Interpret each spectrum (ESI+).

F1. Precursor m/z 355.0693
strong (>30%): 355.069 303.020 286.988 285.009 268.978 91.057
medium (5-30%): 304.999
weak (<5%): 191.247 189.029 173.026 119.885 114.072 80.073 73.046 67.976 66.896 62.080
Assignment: Likely siloxane background ion. This scan alone may not settle the call. (p = 0.93). Eluted at 0.1 min.

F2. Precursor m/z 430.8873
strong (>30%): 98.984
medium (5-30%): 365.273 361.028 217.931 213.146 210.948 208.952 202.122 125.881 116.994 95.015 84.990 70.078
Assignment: Likely inorganic or metal-containing ion. (p = 0.80). Eluted at 0.2 min.

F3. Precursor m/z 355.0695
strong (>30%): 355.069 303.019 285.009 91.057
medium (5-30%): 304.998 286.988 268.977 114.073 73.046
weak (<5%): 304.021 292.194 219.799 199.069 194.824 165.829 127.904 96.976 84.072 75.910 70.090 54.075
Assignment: Likely siloxane background ion. This scan alone may not settle the call. (p = 0.93). Eluted at 0.3 min.

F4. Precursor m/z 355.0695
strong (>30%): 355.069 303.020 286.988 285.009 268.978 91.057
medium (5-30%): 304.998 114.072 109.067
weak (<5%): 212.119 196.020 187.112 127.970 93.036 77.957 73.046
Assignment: Likely siloxane background ion. This scan alone may not settle the call. (p = 0.93). Eluted at 0.3 min.

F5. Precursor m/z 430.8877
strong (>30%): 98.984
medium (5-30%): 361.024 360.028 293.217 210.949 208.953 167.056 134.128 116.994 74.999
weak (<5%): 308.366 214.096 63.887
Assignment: Likely inorganic or metal-containing ion. (p = 0.80). Eluted at 0.4 min.

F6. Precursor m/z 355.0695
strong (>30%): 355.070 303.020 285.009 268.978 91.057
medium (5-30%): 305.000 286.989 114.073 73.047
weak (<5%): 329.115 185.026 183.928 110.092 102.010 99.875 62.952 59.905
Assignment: Likely siloxane background ion. This scan alone may not settle the call. (p = 0.93). Eluted at 0.5 min.

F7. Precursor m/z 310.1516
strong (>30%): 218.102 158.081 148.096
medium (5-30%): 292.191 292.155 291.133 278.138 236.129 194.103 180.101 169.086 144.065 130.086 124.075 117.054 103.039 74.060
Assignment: Small ions: 158.081 C7H12NO3+, 148.096 C6H14NO3+, 144.065 C6H10NO3+, 130.086 C6H12NO2+, 124.075 C7H10NO+, 117.054 C5H9O3+, 103.039 C4H7O3+, 74.060 C3H8NO+. Formula: undetermined. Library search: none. Eluted at 0.7 min.

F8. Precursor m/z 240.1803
strong (>30%): 195.122 [C8H19O5+]
medium (5-30%): 222.185 222.148 222.113 222.077 180.138 177.112 [C8H17O4+] 176.070 142.086 136.103 133.086 107.070 [C4H11O3+] 89.059 [C4H9O2+] 60.039
weak (<5%): 150.091 82.914
Assignment: Ion C10H26NO5+, likely [M+NH4]+ of C10H22O5; structure open. (p = 0.81). Eluted at 0.7 min.
Ranked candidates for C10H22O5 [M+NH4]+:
- 0.36 3,6,9,12-Tetraoxatetradecan-1-ol, CCOCCOCCOCCOCCO
- 0.64 not listed

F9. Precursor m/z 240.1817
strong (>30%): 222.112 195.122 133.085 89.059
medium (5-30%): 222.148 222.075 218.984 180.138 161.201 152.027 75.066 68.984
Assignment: Formula: undetermined. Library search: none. Eluted at 0.8 min.

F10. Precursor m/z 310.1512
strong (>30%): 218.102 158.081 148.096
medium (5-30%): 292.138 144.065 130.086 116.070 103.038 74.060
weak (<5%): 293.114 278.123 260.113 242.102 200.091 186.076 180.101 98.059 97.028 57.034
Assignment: Small ions: 158.081 C7H12NO3+, 148.096 C6H14NO3+, 144.065 C6H10NO3+, 130.086 C6H12NO2+, 116.070 C5H10NO2+, 103.038 C4H7O3+, 74.060 C3H8NO+. Formula: undetermined. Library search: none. Eluted at 0.9 min.

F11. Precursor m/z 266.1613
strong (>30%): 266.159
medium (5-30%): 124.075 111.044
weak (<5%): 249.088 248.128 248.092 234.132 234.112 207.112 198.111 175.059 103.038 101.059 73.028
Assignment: Small ions: 73.028 C3H5O2+. Formula: undetermined. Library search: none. Eluted at 0.9 min.

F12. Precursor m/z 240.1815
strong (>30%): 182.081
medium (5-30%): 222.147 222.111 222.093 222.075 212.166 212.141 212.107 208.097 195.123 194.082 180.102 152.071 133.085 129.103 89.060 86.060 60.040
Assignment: Mass differences fit C2H7N to 195.123. Formula: undetermined. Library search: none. Eluted at 0.9 min.

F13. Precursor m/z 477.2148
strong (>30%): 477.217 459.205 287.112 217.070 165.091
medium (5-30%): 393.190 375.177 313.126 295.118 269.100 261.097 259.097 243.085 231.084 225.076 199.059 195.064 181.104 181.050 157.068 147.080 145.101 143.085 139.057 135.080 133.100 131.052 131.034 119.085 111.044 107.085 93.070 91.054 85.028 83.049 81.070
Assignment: Small ions: 145.101 C11H13+, 143.085 C11H11+, 135.080 C9H11O+, 133.100 C10H13+, 131.034 C5H7O4+, 119.085 C9H11+, 111.044 C6H7O2+, 107.085 C8H11+, 93.070 C7H9+, 91.054 C7H7+, 85.028 C4H5O2+, 83.049 C5H7O+, 81.070 C6H9+. Candidate ion formulas, none certain: C22H37O9S+ 0.25. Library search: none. Eluted at 1.0 min.

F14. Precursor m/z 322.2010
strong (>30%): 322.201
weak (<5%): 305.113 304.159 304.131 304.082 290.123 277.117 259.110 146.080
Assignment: Ion C18H28NO4+, likely [M+H]+ of C18H27NO4; structure open. Eluted at 1.0 min.

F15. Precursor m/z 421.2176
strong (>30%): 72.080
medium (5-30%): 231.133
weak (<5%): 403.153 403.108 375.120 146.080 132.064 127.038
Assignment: Candidate ion formulas, none certain: C18H33N2O9+ 0.57. Assuming C18H33N2O9+: peaks explained: 231.133 C10H19N2O4+, 72.080 C4H10N+. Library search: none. Eluted at 1.0 min.

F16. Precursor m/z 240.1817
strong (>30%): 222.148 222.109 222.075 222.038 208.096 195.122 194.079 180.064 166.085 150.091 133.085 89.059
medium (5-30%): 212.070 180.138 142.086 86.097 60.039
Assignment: Formula: undetermined. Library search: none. Eluted at 1.1 min.

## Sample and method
MS platform: Q Exactive
Study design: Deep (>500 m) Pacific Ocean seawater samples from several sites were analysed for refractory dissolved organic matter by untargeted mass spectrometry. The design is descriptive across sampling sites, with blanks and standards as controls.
Run type: standard
Title: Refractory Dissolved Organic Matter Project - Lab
